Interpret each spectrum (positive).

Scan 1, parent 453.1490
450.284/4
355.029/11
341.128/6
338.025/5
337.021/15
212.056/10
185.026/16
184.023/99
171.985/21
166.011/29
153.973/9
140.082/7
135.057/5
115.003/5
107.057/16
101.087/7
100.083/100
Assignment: Small ions: 140.082 C6H10N3O+, 115.003 C4H3O4+. Elutes at 72 s.

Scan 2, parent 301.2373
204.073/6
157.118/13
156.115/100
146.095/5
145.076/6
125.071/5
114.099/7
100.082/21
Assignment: Small ions: 145.076 C9H9N2+. Elutes at 85 s.

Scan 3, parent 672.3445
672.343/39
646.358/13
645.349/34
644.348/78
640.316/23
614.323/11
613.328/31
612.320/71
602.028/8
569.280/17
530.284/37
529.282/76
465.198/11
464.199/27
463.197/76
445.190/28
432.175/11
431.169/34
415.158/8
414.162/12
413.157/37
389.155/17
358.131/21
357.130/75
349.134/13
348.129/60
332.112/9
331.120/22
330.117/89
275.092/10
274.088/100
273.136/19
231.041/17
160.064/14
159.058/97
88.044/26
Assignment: Neutral losses: CO to 644.348, CH4O to 640.316, C2H4O2 to 612.320. Elutes at 112 s.

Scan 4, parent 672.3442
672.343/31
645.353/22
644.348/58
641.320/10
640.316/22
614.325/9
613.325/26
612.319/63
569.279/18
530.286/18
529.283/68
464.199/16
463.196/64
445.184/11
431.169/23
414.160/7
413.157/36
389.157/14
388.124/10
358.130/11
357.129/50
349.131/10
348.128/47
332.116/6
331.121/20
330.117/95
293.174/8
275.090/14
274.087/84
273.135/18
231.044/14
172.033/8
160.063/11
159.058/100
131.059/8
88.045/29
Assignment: Neutral losses: CO to 644.348, CH4O to 640.316. Elutes at 113 s.

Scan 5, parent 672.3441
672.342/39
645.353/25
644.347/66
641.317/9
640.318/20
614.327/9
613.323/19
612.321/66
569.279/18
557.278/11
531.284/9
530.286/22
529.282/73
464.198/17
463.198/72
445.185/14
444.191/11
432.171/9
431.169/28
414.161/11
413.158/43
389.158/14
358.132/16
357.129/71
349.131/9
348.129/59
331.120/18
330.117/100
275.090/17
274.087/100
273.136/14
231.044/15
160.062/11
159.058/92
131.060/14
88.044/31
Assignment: Neutral losses: CO to 644.347, CH4O to 640.318, C2H4O2 to 612.321. Small ions: 131.060 C8H7N2+. Elutes at 114 s.

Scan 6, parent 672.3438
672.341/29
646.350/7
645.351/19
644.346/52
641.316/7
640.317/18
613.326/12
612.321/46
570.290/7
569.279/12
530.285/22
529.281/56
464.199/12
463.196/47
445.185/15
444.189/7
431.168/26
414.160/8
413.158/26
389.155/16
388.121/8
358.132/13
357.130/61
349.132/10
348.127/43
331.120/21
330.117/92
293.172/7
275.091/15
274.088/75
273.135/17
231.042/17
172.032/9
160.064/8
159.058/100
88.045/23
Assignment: Neutral losses: CO to 644.346, CH4O to 640.317, C2H4O2 to 612.321. Elutes at 116 s.

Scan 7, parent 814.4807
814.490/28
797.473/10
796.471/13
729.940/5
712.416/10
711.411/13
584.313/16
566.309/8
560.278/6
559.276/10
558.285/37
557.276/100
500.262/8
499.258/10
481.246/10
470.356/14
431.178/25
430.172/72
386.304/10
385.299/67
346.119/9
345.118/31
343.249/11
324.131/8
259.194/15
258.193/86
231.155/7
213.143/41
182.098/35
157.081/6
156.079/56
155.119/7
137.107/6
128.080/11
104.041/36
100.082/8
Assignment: Neutral losses: H2O to 796.471. Small ions: 137.107 C8H13N2+. Elutes at 124 s.

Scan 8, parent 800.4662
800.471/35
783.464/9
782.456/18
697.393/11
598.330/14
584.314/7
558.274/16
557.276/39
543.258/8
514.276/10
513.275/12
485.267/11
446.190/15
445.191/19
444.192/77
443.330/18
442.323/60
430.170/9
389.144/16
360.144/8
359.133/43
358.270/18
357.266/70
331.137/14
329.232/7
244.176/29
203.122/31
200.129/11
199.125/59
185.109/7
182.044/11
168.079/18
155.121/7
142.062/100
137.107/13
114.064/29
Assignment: Neutral losses: H2O to 782.456. Small ions: 137.107 C8H13N2+. Elutes at 129 s.

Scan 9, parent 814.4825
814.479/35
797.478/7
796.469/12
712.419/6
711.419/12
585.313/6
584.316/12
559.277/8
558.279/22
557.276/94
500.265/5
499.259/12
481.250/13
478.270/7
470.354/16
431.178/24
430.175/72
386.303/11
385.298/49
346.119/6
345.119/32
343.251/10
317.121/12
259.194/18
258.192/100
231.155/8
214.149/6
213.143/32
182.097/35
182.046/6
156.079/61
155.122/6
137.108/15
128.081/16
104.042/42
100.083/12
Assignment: Neutral losses: H2O to 796.469. Small ions: 137.108 C8H13N2+, 128.081 C5H10N3O+. Elutes at 130 s.

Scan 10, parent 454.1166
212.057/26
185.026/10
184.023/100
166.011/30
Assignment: Not annotated. Elutes at 152 s.

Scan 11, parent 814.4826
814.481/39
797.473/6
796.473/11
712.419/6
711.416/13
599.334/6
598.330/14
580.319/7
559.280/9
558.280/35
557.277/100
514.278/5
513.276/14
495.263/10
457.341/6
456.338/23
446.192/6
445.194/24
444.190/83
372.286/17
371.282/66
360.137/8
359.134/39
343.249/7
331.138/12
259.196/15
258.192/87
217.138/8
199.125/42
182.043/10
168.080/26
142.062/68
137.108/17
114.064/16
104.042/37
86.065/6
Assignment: Neutral losses: H2O to 796.473. Small ions: 137.108 C8H13N2+. Elutes at 153 s.

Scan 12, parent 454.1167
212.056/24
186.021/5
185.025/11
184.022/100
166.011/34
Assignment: Not annotated. Elutes at 157 s.

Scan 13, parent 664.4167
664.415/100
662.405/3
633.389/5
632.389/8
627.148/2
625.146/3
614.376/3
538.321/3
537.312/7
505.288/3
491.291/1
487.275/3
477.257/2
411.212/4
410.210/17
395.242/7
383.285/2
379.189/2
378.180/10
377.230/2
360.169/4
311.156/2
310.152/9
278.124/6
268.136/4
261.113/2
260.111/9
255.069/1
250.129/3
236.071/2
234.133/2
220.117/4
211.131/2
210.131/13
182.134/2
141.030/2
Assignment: Neutral losses: CH4O to 632.389. Small ions: 141.030 C5H5N2O3+. Elutes at 160 s.

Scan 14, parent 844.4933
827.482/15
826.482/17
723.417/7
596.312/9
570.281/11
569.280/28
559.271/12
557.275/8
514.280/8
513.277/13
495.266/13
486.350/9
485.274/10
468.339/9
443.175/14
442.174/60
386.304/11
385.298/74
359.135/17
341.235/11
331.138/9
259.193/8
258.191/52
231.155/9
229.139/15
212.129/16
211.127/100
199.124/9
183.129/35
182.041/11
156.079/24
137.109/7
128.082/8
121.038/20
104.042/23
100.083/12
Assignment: Neutral losses: H2O to 826.482. Small ions: 128.082 C5H10N3O+. Elutes at 161 s.

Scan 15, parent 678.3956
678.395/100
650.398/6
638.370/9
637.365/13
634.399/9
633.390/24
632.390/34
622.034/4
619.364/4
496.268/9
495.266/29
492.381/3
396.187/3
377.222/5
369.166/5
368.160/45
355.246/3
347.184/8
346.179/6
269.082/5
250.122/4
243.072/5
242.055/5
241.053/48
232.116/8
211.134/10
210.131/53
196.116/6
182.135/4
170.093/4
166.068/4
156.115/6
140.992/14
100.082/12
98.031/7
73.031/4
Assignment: Neutral losses: CO to 650.398, CH2O2 to 632.390. Small ions: 170.093 C7H12N3O2+. Elutes at 167 s.

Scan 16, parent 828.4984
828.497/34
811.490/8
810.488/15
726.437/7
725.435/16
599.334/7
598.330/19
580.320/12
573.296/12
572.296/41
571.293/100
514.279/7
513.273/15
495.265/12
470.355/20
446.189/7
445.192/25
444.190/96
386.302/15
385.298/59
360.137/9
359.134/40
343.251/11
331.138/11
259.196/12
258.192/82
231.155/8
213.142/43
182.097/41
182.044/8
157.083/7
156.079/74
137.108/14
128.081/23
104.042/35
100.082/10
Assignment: Neutral losses: H2O to 810.488. Small ions: 137.108 C8H13N2+, 128.081 C5H10N3O+. Elutes at 186 s.

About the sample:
Species: Moorena bouillonii
MS platform: impact HD
Sample: latitude and longitude as deposited: 5.90 N, 162.12 W; setting: Palmyra Atoll; extract: dichloromethane-methanol (2:1); shrimp association: shrimp; material: cyanobacterial biomass
Title: Moorena bouillonii extracts
MassIVE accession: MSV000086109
